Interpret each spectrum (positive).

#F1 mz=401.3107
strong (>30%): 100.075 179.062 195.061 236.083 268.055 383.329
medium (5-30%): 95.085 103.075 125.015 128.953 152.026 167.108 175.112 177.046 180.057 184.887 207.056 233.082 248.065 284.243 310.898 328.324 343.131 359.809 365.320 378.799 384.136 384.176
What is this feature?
Small ions: 100.075 C5H10NO+, 95.085 C7H11+. tR 8.5 min.

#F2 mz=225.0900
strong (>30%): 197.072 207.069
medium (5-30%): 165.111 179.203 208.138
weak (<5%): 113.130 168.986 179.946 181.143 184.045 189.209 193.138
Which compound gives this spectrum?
The ion is C15H13O2+. A better scan would help confirm this. Much of the strong signal is not assigned to this ion. tR 8.6 min.

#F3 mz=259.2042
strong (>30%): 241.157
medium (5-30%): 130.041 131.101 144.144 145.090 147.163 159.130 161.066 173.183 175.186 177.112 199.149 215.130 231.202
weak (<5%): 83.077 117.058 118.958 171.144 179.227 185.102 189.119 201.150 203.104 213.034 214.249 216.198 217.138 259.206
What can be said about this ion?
The ion is C18H27O+. A better scan would help confirm this. Much of the strong signal is not assigned to this ion. tR 8.7 min.

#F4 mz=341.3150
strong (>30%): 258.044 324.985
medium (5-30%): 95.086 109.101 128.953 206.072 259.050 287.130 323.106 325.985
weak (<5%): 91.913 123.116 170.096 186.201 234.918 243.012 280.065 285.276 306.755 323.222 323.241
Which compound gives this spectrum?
Small ions: 109.101 C8H13+, 95.086 C7H11+. tR 8.7 min.

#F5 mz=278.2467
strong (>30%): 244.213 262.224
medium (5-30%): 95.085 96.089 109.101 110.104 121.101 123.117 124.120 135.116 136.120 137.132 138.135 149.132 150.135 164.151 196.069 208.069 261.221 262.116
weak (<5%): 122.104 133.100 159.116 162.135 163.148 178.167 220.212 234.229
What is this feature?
The ion is C18H32NO+. A better scan would help confirm this. Much of the strong signal is not assigned to this ion. tR 8.8 min.

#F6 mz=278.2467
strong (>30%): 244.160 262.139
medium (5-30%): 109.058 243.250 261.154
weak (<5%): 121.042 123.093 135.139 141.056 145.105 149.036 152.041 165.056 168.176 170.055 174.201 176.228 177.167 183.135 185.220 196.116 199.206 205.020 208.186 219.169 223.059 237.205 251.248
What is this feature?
The ion is C18H32NO+. A better scan would help confirm this. Much of the strong signal is not assigned to this ion. tR 8.9 min.

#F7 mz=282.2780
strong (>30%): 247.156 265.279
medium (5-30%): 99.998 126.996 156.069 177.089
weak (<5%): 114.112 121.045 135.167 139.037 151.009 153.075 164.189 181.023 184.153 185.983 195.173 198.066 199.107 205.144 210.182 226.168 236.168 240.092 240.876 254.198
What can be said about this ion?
Ion formula probably C18H36NO+. Much of the strong signal is not assigned to this ion. tR 8.9 min.

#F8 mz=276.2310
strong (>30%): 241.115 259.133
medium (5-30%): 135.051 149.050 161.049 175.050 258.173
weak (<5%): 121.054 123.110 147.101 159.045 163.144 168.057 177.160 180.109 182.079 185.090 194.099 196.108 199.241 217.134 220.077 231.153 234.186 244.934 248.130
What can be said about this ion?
The ion is C18H30NO+. A better scan would help confirm this. Much of the strong signal is not assigned to this ion. tR 9.0 min.

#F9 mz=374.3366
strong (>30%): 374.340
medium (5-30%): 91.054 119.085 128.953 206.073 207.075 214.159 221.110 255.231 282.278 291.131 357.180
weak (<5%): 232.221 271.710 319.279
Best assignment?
Small ions: 119.085 C9H11+, 91.054 C7H7+. Commonly read as 91.054 (benzyl or tropylium), though other structures fit. tR 9.1 min.

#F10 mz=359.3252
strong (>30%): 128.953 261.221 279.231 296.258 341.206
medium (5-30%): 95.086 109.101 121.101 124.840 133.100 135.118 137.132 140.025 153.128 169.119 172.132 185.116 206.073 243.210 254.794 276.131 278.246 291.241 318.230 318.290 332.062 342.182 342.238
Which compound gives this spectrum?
Small ions: 137.132 C10H17+, 133.100 C10H13+, 121.101 C9H13+, 109.101 C8H13+, 95.086 C7H11+. tR 9.2 min.

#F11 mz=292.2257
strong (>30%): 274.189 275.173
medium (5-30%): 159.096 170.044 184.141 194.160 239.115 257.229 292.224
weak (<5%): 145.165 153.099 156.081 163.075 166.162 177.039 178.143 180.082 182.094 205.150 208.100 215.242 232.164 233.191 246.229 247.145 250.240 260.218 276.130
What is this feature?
Ion formula probably C18H30NO2+. Much of the strong signal is not assigned to this ion. tR 9.3 min.

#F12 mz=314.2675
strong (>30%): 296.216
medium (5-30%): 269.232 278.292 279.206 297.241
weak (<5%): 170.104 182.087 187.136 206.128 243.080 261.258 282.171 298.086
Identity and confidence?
The ion is C18H36NO3+. A better scan would help confirm this. Much of the strong signal is not assigned to this ion. tR 9.5 min.

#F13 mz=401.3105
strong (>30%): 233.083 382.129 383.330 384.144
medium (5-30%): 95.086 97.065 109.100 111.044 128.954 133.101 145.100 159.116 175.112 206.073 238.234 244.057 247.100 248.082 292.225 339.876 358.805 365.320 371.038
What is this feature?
Small ions: 159.116 C12H15+, 133.101 C10H13+, 111.044 C6H7O2+, 109.100 C8H13+, 97.065 C6H9O+, 95.086 C7H11+. tR 9.7 min.

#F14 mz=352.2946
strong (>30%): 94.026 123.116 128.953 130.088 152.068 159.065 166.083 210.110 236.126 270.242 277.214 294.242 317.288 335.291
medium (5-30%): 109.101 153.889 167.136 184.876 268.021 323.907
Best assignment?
Small ions: 123.116 C9H15+, 109.101 C8H13+. tR 9.7 min.

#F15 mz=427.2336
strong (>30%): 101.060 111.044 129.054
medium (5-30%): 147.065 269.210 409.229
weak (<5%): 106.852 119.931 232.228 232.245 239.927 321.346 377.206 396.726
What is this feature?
Small ions: 129.054 C6H9O3+, 111.044 C6H7O2+, 101.060 C5H9O2+. Candidate ion formulas, none certain: C19H39O8S+ (score 0.13, explains 65%). tR 9.9 min.

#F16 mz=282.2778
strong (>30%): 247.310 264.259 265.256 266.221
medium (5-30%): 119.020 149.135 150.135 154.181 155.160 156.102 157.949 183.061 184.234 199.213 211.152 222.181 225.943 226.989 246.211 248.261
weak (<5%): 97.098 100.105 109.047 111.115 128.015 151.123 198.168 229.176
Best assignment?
Ion formula probably C18H36NO+. Much of the strong signal is not assigned to this ion. tR 10.0 min.

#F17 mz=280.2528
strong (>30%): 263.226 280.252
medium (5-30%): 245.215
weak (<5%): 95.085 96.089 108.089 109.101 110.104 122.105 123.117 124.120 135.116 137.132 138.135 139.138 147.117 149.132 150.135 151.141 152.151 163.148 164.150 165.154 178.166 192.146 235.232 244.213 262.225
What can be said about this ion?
Mass differences fit NH3 to 263.226. tR 10.1 min.

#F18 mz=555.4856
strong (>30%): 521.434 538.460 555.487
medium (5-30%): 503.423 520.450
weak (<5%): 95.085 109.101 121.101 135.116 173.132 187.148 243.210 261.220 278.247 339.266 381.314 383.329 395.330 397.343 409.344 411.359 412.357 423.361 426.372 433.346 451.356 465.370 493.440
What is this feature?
Ion formula probably C36H63N2O2+. A better scan would help confirm this. tR 10.2 min.

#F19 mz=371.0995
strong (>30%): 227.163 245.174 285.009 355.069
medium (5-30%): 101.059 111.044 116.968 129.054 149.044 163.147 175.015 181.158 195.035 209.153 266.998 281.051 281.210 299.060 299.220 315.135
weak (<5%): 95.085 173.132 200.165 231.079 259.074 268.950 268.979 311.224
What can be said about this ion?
Small ions: 163.147 C12H19+, 111.044 C6H7O2+, 101.059 C5H9O2+. tR 10.2 min.

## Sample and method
Organism: Mus musculus
Mass spectrometer: LTQ Orbitrap Velos
Extract: MPLEx chloroform/methanol, lipid phase
Material: brain cortex
Treatment: mock (PBS)
Strain: C57BL/6J
Method: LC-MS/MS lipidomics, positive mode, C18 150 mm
Time: 2 days
Title: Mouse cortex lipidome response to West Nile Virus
Keywords: omics, lipidomics, WNV
